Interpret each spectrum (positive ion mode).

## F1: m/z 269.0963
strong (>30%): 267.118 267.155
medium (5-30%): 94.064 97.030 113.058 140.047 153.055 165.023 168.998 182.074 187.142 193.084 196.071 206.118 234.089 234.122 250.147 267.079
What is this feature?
Fragments with one fitting formula: 153.055 C8H9O3+. RT = 149 s

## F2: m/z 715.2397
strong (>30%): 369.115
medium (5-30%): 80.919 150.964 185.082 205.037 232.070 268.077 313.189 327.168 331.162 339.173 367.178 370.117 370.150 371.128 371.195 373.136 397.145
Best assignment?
Candidate ion formulas, none certain: C27H43N2O20+ 0.19. RT = 159 s

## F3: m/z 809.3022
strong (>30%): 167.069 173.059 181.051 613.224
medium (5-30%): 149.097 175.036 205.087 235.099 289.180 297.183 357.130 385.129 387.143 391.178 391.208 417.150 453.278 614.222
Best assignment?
Ion formula probably C42H49O16+. Likely class: Furanoid lignans. (p = 0.58). RT = 228 s.
Annotated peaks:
m/z 167.069 C9H11O3+
m/z 173.059 C11H9O2+
m/z 205.087 C12H13O3+
m/z 289.180 C18H25O3+
m/z 297.183 C20H25O2+
m/z 385.129 C21H21O7+
m/z 387.143 C21H23O7+
m/z 391.178 C14H31O12+
m/z 417.150 C29H21O3+
m/z 453.278 C32H37O2+
m/z 614.222 C28H38O15+•

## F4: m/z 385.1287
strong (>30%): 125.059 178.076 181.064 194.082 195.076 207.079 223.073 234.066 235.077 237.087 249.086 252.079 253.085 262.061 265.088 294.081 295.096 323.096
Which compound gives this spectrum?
Likely formula C21H20O7 ([M+H]+, ion C21H21O7+). RT = 240 s

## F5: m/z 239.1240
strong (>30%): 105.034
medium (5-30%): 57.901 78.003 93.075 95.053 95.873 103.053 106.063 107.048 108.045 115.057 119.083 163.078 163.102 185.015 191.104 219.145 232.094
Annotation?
Not annotated. RT = 245 s

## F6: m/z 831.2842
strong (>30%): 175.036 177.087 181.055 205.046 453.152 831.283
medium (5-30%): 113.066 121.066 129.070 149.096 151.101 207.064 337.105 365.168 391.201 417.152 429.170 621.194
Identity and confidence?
Ion formula probably C42H48NaO16+. The call may need more than this one scan. (p = 0.54). RT = 247 s.
Possible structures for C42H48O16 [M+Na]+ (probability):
0.13 COc1cc(C(O)C(CO)Oc2c(OC)cc(C(O)C(CO)Oc3c(OC)cc(C4Oc5c(OC)cc(C=CC=O)cc5C4CO)cc3OC)cc2OC)ccc1O
0.04 COc1cc(C(O)C(CO)Oc2c(OC)cc(C3Oc4c(OC)cc(C=CC=O)cc4C3CO)cc2OC)ccc1OC(CO)C(O)c1cc(OC)c(O)c(OC)c1 (in silico)
0.83 something else
Annotated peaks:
m/z 121.066 C8H9O+
m/z 129.070 C10H9+
m/z 149.096 C10H13O+
m/z 175.036 C8H8NaO3+
m/z 205.046 C9H10NaO4+
m/z 207.064 C11H11O4+
m/z 391.201 C27H28NaO+
m/z 831.283 C42H48NaO16+ (precursor)

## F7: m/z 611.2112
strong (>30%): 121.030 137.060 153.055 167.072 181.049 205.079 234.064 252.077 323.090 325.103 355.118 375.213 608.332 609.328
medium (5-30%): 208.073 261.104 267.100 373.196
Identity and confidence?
Fragments with one fitting formula: 137.060 C8H9O2+. RT = 249 s

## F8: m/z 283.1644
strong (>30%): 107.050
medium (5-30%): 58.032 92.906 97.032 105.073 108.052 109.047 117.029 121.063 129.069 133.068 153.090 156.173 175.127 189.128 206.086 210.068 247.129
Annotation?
Candidate ion formulas, none certain: C14H23N2O4+ 0.08. Fragments with one fitting formula: 129.069 C10H9+, 107.050 C7H7O+. RT = 268 s

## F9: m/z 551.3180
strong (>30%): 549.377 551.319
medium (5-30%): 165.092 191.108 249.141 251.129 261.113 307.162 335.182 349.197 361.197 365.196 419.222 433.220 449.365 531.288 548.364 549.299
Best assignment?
Fragments with one fitting formula: 165.092 C10H13O2+. RT = 273 s

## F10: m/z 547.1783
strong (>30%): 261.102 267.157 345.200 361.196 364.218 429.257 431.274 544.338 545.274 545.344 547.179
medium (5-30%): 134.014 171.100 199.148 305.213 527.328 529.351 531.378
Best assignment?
Ion formula probably C25H32NaO12+. RT = 300 s

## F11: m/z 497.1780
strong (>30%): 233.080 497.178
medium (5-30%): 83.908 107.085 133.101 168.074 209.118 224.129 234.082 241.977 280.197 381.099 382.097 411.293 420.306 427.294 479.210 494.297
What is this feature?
Fragments with one fitting formula: 133.101 C10H13+, 107.085 C8H11+. RT = 301 s

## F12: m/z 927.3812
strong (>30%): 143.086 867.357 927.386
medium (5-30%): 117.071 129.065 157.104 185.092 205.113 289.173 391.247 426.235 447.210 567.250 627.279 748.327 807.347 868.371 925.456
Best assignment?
Neutral losses: C2H4O2 to 867.357. Fragments with one fitting formula: 143.086 C11H11+, 129.065 C5H9N2O2+. RT = 308 s

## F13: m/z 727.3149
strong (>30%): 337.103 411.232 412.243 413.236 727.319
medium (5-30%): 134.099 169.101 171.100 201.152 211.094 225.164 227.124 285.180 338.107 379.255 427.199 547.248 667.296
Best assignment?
Neutral losses: C2H4O2 to 667.296. Fragments with one fitting formula: 169.101 C13H13+. RT = 318 s

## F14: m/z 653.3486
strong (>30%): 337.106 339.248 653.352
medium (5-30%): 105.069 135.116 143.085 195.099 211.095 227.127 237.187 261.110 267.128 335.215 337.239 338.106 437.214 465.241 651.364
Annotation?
Fragments with one fitting formula: 143.085 C11H11+, 105.069 C8H9+. RT = 324 s

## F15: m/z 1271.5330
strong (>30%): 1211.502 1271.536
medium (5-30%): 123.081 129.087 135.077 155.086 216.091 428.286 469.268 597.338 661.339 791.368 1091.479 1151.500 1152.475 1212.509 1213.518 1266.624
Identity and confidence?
Fragments with one fitting formula: 155.086 C12H11+, 123.081 C8H11O+. RT = 327 s

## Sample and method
Species named by the depositors: Homo sapiens
MS platform: maXis
Study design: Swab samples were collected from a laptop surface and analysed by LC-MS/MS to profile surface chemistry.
Preparation in this study: Swabs of laptop surface extracted and analysed by LC-MS/MS on a Bruker maXis instrument.
Setting: laptop surface
Material: laptop surface swab
Title: laptop v3
MassIVE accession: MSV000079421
